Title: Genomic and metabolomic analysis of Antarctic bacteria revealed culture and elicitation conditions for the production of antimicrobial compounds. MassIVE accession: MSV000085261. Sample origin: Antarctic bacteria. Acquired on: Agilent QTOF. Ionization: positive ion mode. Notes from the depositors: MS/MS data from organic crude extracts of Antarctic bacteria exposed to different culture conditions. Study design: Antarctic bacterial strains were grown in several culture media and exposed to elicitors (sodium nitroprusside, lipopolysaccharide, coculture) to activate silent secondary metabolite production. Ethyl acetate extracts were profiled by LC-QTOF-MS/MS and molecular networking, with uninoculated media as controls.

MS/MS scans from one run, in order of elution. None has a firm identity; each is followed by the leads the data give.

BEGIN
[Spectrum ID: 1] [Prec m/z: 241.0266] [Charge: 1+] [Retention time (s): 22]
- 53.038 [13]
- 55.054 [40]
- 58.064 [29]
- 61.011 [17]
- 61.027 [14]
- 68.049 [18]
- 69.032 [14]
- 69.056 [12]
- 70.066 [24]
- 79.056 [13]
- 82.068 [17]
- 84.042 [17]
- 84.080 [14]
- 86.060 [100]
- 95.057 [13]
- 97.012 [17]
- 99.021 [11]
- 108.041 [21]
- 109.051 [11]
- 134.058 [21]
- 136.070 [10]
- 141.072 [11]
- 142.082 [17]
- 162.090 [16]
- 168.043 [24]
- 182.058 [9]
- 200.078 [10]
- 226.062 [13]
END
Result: Ranked ion formulas (unconfirmed): C9H9N2O4S+ (64% of fragment height). Low-mass fragments fit 79.056 C6H7+, 55.054 C4H7+.

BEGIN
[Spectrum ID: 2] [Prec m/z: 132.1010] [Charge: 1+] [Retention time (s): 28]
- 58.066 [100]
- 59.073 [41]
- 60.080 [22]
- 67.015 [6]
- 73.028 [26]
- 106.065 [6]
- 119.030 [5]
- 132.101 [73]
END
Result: C6H14NO2+; most likely C6H13NO2 as [M+H]+. No structure assigned. (p = 0.87).
Annotated peaks: 58.066 C3H8N+ (C3H6O2 lost); 60.080 C3H10N+ (C3H4O2 lost); 73.028 C3H5O2+ (C3H9N lost); 132.101 C6H14NO2+ precursor
Candidates for C6H13NO2 [M+H]+, with the chance of each: Beta-alanine betaine, C[N+](C)(C)CCC(=O)[O-] (54%); something else (46%)

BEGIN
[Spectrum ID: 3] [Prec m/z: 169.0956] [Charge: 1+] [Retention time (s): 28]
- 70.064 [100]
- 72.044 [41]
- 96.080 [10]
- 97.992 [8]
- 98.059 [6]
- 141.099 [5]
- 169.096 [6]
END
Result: Tentatively Cyclo(-Ala-Pro), CC1N=C(O)C2CCCN2C1=O (C8H12N2O2, [M+H]+). (p = 0.70).
Annotated peaks: 70.064 C4H8N+ (C4H5NO2 lost); 72.044 C3H6NO+ (C5H7NO lost); 96.080 C6H10N+ (C2H3NO2 lost); 98.059 C5H8NO+ (C3H5NO lost); 169.096 C8H13N2O2+ precursor
Candidates for C8H12N2O2 [M+H]+, with the chance of each: Cyclo(-Ala-Pro), CC1N=C(O)C2CCCN2C1=O (70%); something else (30%)

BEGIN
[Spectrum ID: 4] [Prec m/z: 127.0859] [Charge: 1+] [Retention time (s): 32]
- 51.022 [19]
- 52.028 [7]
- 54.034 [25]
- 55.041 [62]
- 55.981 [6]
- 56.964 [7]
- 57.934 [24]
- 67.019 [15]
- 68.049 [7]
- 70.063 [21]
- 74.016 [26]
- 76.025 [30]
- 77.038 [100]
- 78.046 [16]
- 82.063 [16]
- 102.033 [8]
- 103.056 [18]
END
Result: Ion formula C6H11N2O+; adduct and structure open. Possibly formed in the source.

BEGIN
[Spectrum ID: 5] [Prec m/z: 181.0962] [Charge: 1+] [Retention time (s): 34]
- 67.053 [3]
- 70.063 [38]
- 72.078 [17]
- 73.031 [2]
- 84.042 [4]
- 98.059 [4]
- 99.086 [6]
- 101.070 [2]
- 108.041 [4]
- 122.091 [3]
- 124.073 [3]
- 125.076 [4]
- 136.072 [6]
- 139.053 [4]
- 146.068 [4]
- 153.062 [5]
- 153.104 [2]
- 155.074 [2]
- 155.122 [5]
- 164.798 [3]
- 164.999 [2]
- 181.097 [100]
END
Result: Ion formula C9H13N2O2+; adduct and structure open. A better scan would help confirm this.

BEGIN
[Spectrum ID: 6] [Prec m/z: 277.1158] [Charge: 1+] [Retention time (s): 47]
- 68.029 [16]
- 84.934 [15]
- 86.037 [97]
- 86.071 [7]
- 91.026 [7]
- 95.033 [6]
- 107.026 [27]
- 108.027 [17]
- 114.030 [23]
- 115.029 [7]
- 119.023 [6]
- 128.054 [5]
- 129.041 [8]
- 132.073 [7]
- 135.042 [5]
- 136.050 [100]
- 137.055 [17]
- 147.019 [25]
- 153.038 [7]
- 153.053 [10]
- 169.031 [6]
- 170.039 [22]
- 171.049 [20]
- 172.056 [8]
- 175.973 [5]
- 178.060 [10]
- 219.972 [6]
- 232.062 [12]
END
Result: Tentative composition C14H17N2O4+. A better scan would help confirm this. Some main peaks are unassigned, so the spectrum may be mixed.

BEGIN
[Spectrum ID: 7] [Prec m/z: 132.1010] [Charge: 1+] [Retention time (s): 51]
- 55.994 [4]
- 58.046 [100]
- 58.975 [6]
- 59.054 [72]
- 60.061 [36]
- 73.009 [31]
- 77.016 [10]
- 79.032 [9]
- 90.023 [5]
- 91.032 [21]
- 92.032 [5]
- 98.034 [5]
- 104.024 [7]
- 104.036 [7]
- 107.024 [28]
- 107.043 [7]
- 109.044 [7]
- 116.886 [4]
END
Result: Ion formula C6H14NO2+; adduct and structure open. A better scan would help confirm this. Some main peaks are unassigned, so the spectrum may be mixed.

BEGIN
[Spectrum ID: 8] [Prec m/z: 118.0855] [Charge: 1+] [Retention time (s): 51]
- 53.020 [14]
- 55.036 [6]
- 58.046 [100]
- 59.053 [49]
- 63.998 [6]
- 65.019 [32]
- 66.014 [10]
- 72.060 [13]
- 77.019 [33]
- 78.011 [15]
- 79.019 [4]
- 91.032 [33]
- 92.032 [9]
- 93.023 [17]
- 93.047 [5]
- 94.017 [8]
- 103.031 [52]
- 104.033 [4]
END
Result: Tentative composition C5H12NO2+. A better scan would help confirm this. Some main peaks are unassigned, so the spectrum may be mixed.

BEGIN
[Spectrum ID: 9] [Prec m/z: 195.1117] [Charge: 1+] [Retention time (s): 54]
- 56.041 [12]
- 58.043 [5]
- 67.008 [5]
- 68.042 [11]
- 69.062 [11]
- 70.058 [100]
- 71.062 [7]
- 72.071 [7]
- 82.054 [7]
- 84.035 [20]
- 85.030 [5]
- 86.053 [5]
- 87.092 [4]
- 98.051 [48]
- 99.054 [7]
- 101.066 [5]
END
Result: Tentative composition C10H15N2O2+. A better scan would help confirm this. Some main peaks are unassigned, so the spectrum may be mixed.

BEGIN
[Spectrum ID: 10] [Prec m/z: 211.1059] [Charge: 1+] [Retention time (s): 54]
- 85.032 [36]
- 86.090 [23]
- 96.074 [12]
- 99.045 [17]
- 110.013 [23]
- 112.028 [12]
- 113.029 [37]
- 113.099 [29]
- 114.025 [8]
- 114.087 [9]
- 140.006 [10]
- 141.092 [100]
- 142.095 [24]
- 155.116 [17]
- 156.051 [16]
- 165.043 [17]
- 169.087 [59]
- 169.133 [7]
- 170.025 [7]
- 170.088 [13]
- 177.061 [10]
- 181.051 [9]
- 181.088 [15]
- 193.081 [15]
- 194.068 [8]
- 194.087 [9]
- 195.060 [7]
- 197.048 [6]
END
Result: Low-mass fragments fit 141.092 C8H13O2+, 99.045 C5H7O2+.

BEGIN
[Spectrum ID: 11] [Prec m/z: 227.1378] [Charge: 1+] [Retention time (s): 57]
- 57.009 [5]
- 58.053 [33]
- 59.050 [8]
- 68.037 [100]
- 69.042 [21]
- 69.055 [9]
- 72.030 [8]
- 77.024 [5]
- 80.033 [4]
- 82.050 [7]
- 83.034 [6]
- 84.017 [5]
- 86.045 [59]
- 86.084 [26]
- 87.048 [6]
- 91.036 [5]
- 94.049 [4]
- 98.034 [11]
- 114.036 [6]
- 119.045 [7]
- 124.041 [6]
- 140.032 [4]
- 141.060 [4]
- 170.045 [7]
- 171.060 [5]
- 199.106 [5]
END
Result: C11H19N2O3+; most likely C11H18N2O3 as [M+H]+. No structure assigned. Likely class: Carboxylic acids and derivatives. A better scan would help confirm this. (p = 0.92).
Annotated peaks: 59.050 C3H7O+; 77.024 C2H5O3+; 80.033 CH6NO3+; 94.049 C2H8NO3+; 119.045 C3H7N2O3+; 199.106 C9H15N2O3+ (C2H4 lost)
Candidates for C11H18N2O3 [M+H]+, with the chance of each: CCC(C)C1NC(=O)C2C(O)CCN2C1=O (7%); cyclo(L-Leu-L-4-Hyp), CC(C)CC1NC(=O)C2CC(O)CN2C1=O (6%); CC(C)CC1NC(=O)C2C(O)CCN2C1=O (5%); something else (82%)

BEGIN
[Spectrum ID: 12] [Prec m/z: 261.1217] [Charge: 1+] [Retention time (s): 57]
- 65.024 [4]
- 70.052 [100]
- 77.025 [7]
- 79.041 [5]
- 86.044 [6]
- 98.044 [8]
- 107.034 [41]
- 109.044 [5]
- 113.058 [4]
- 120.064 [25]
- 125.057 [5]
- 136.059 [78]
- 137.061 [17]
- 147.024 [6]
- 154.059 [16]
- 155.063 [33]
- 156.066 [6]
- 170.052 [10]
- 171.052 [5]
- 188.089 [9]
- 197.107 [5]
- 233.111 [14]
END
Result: Ion formula C14H17N2O3+; adduct and structure open. A better scan would help confirm this. Some main peaks are unassigned, so the spectrum may be mixed.

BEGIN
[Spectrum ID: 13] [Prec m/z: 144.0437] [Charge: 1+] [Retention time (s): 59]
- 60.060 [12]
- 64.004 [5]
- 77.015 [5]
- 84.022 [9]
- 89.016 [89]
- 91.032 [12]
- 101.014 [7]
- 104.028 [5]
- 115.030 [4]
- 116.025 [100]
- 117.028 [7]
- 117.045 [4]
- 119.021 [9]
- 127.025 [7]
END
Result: Tentative composition C9H6NO+. A better scan would help confirm this.

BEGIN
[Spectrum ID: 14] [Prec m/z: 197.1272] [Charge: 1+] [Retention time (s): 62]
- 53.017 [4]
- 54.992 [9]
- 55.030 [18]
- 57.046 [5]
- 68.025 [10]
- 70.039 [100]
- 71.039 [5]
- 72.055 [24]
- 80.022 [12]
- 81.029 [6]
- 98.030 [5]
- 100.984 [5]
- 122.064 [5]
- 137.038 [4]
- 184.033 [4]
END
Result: Ion formula C10H17N2O2+; adduct and structure open. A better scan would help confirm this. Some main peaks are unassigned, so the spectrum may be mixed.

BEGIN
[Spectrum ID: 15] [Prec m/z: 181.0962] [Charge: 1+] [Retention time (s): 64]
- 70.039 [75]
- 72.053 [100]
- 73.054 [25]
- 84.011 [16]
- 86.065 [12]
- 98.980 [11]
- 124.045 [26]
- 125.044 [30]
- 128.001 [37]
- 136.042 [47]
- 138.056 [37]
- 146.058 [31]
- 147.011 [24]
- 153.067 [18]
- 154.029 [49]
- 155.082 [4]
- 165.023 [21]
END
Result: Ion formula C9H13N2O2+; adduct and structure open. A better scan would help confirm this.

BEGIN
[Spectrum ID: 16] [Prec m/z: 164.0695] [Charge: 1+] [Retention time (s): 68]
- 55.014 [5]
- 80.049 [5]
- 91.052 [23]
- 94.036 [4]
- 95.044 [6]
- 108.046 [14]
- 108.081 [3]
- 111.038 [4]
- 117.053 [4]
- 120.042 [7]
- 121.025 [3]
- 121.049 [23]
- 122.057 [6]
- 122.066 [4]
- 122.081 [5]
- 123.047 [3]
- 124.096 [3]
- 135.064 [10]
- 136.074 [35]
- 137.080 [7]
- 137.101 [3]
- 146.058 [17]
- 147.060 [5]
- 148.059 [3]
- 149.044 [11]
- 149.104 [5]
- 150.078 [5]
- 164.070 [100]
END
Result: Ion formula C9H10NO2+; adduct and structure open.

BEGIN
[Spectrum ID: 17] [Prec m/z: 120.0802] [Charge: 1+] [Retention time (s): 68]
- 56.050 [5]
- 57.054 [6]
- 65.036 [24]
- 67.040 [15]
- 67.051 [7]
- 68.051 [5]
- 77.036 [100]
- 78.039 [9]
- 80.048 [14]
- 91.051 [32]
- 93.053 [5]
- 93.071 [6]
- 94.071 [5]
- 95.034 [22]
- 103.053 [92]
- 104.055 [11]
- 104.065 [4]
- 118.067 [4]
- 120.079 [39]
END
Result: Ion formula C8H10N+; adduct and structure open. A better scan would help confirm this. Some main peaks are unassigned, so the spectrum may be mixed.

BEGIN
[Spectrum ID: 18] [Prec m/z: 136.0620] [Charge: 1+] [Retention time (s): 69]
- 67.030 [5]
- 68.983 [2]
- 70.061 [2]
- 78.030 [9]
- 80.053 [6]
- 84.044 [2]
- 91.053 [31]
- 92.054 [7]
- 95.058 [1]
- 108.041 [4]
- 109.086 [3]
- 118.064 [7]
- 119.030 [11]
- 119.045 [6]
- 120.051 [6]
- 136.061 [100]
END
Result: Ion formula C5H6N5+; adduct and structure open. A better scan would help confirm this.

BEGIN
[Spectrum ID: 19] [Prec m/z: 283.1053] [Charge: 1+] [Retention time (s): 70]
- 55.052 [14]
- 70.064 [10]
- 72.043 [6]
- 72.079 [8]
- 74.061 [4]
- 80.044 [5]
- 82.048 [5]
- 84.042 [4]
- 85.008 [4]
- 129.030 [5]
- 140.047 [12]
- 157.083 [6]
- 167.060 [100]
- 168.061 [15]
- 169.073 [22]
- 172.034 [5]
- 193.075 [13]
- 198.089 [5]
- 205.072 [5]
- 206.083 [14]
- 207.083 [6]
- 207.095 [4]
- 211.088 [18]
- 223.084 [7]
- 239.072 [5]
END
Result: C16H15N2O3+; most likely C16H14N2O3 as [M+H]+. No structure assigned. Likely class: Harmala alkaloids. A better scan would help confirm this. (p = 0.75).
Annotated peaks: 70.064 C4H8N+; 72.043 C3H6NO+; 129.030 C4H5N2O3+; 167.060 C11H7N2+; 193.075 C13H9N2+ (C3H6O3 lost); 198.089 C13H12NO+ (C3H3NO2 lost); 211.088 C13H11N2O+ (C3H4O2 lost); 223.084 C14H11N2O+ (C2H4O2 lost)
